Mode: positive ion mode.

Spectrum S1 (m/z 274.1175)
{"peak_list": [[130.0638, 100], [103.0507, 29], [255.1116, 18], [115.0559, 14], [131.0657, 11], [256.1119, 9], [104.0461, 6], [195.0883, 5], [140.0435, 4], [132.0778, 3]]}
Ion formula probably C14H16N3O3+. Estimated probability 0.73. Eluted at 374 s.
Assigned peaks: 103.0507 = C3H7N2O2+ (C11H9NO lost) | 130.0638 = C9H8N+ (C5H8N2O3 lost)

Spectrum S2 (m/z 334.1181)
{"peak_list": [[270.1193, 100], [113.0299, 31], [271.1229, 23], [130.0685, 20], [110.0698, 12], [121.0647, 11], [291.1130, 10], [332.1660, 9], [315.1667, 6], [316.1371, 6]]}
No confident formula. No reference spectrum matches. Eluted at 375 s.

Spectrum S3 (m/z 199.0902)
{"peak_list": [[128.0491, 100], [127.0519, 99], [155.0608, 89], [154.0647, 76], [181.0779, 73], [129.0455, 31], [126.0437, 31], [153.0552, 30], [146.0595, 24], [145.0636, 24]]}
Mass differences fit H2O to 181.0779. No confident formula. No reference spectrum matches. Eluted at 383 s.

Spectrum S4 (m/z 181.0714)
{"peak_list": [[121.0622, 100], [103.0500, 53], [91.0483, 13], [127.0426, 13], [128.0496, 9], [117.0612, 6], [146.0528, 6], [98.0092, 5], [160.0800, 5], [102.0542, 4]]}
Formula candidates: C7H9N4O2+ 0.29. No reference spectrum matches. Eluted at 386 s.

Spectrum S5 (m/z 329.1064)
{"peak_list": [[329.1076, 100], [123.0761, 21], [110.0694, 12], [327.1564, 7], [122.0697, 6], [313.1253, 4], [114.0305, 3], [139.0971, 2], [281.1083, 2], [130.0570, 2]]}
No confident formula. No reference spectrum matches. Eluted at 390 s.

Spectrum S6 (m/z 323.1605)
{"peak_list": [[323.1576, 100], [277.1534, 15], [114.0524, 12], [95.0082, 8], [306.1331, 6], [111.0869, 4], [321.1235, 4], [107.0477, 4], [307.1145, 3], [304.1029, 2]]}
Ion C16H23N2O5+, likely [M+H]+ of C16H22N2O5; structure open. Eluted at 392 s.

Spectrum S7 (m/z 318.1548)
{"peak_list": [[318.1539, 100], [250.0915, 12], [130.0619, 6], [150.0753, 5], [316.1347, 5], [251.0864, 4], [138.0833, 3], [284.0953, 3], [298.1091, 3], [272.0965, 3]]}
Mass differences fit C5H8 to 250.0915. No confident formula. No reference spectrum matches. Eluted at 392 s.

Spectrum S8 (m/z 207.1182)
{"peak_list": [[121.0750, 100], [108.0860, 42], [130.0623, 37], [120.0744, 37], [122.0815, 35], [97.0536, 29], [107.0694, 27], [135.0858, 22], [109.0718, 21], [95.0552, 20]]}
No confident formula. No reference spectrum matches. Eluted at 393 s.

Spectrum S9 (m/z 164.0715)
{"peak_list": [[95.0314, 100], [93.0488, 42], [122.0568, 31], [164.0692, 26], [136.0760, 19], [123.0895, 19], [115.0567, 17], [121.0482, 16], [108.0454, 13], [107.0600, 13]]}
Mass differences fit CO to 136.0760. By mass alone: 136.0760 C8H10NO+. Commonly read as 136.0760 (tyrosine immonium), though other structures fit. No confident formula. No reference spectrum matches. Eluted at 394 s.

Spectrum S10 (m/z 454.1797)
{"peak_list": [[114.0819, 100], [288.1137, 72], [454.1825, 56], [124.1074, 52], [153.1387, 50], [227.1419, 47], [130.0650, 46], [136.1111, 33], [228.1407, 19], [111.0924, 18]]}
By mass alone: 153.1387 C9H17N2+, 136.1111 C9H14N+, 130.0650 C9H8N+. Commonly read as 130.0650 (indole methylene), though other structures fit. No confident formula. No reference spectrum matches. Eluted at 394 s.

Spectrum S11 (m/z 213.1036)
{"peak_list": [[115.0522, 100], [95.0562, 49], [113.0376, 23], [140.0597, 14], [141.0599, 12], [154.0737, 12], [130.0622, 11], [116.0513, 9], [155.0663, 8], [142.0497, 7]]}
No confident formula. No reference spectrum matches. Eluted at 395 s.

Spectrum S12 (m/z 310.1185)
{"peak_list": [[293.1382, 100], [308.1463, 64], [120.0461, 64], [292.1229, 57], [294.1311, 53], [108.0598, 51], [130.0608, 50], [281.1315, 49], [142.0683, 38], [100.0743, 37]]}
No confident formula. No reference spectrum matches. Eluted at 398 s.

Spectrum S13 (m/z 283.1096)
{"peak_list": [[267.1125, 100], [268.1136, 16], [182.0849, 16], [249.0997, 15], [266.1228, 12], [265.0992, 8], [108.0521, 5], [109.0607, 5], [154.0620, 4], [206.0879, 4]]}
Formula candidates: C13H16FN2O4+ 0.12. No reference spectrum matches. Eluted at 400 s.

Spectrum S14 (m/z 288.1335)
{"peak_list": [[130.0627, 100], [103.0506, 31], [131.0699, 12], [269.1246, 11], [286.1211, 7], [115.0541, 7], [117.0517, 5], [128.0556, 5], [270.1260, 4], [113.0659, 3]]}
Formula candidates: C15H18N3O3+ 0.68. If right, neutral C15H17N3O3, [M+H]+. If C15H18N3O3+: peaks explained: 131.0699 C6H11O3+, 115.0541 C9H7+, 103.0506 C3H7N2O2+. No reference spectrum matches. Eluted at 403 s.

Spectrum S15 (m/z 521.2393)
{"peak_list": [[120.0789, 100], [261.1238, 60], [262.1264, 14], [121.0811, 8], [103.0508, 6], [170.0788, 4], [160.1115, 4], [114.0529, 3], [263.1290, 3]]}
Composition C28H33N4O6+; not identified further. Eluted at 406 s.

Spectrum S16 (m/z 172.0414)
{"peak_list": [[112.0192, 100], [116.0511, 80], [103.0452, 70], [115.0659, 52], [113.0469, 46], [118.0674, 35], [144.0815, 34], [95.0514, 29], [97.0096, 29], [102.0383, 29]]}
Mass differences fit C2H4O2 to 112.0192, C2H5NO2 to 97.0096. No confident formula. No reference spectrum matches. Eluted at 417 s.

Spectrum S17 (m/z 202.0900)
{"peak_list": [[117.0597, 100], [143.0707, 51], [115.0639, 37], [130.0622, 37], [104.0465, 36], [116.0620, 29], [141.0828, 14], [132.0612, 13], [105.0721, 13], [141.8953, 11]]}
No confident formula. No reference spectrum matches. Eluted at 418 s.

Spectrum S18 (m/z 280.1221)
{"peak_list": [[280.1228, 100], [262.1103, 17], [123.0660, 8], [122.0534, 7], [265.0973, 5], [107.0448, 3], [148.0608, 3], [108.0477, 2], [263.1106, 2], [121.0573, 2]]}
Mass differences fit H2O to 262.1103. No confident formula. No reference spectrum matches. Eluted at 426 s.

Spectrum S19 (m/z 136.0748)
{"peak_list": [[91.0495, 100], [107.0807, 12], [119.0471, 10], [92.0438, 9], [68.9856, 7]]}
Mass differences fit NH3 to 119.0471. No confident formula. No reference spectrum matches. Eluted at 433 s.

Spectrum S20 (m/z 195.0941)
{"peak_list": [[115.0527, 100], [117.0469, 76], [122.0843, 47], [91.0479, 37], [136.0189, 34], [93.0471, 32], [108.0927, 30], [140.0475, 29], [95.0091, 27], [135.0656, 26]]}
Mass differences fit C3H9N to 136.0189, C6H6 to 117.0469. Formula candidates: C10H15N2S+ 0.08. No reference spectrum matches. Eluted at 436 s.

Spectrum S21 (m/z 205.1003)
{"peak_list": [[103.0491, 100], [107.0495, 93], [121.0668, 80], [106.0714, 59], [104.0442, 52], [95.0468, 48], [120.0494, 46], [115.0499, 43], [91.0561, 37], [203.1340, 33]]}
By mass alone: 103.0491 C3H7N2O2+. No confident formula. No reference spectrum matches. Eluted at 436 s.

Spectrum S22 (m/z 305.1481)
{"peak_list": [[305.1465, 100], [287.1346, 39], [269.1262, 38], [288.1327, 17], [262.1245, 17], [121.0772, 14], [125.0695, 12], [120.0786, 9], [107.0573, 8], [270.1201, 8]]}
Mass differences fit H2O to 287.1346, 2 H2O to 269.1262. No confident formula. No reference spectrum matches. Eluted at 438 s.

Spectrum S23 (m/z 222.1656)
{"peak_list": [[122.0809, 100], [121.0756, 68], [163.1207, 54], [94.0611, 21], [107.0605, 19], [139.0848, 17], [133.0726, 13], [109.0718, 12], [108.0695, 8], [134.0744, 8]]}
No confident formula. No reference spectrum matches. Eluted at 441 s.

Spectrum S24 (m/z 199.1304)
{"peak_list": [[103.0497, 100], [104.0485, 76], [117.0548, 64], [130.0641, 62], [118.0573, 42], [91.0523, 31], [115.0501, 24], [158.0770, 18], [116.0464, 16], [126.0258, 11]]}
No confident formula. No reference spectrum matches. Eluted at 442 s.

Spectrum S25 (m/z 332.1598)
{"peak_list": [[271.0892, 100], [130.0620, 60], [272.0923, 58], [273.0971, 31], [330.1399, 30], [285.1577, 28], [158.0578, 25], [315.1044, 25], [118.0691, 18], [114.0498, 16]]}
Ion formula probably C17H22N3O4+. Another ion of the same compound would help confirm this. Eluted at 443 s.

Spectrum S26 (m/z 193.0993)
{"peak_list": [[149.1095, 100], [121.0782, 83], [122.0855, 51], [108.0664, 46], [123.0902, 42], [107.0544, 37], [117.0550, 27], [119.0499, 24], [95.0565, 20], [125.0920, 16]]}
Mass differences fit CO2 to 149.1095. Formula candidates: C8H18O3P+ 0.08. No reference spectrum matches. Eluted at 450 s.

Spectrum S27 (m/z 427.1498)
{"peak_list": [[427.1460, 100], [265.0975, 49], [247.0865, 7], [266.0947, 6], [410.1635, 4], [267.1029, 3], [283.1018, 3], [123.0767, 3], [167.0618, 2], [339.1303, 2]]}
Mass differences fit C6H10O5 to 265.0975, C6H12O6 to 247.0865. No confident formula. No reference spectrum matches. Eluted at 451 s.

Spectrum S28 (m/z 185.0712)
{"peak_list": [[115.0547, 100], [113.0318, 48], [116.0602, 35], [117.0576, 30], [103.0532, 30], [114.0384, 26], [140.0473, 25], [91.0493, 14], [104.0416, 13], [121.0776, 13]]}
Ion C11H9N2O+, likely [M+H]+ of C11H8N2O; structure open. Much of the strong signal is not assigned to this ion. Eluted at 453 s.

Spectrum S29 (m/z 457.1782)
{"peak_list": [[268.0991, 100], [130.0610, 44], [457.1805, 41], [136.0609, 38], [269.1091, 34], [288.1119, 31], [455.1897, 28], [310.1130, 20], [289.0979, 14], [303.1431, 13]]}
Formula candidates: C24H29N2O5S+ 0.36. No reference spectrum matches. Eluted at 454 s.

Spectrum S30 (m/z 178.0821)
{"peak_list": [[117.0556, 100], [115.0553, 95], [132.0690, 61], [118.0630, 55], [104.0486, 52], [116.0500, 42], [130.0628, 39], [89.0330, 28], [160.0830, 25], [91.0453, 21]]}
By mass alone: 104.0486 C7H6N+. No confident formula. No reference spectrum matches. Eluted at 456 s.

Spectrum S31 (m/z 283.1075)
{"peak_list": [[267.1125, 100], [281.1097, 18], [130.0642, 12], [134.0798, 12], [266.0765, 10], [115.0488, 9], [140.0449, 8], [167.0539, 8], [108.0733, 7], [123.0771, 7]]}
By mass alone: 134.0798 C5H12NO3+, 130.0642 C9H8N+, 115.0488 C4H7N2O2+. No confident formula. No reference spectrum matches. Eluted at 459 s.

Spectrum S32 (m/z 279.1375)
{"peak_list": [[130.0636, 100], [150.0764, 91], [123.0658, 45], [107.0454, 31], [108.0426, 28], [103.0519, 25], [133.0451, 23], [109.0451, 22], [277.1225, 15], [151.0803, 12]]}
No confident formula. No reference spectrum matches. Eluted at 460 s.

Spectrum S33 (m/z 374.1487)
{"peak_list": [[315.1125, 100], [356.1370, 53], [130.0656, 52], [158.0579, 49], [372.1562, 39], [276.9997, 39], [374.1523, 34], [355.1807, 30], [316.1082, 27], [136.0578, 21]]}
Mass differences fit H2O to 356.1370. By mass alone: 130.0656 C9H8N+. Commonly read as 130.0656 (indole methylene), though other structures fit. No confident formula. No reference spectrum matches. Eluted at 460 s.

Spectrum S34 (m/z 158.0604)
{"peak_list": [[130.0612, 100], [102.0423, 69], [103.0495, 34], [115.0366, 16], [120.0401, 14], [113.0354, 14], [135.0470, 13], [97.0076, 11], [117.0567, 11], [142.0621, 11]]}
Ion formula probably C10H8NO+. Much of the strong signal is not assigned to this ion. Eluted at 461 s.

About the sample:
Source: Bacteria (unidentified marine isolate)
Acquired on: micrOTOF-Q II
Extract: ethyl acetate
Method: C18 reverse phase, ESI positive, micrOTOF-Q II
Medium: A1 liquid medium
Insecticidal activity class: C
Material: bacterial culture extract
Project: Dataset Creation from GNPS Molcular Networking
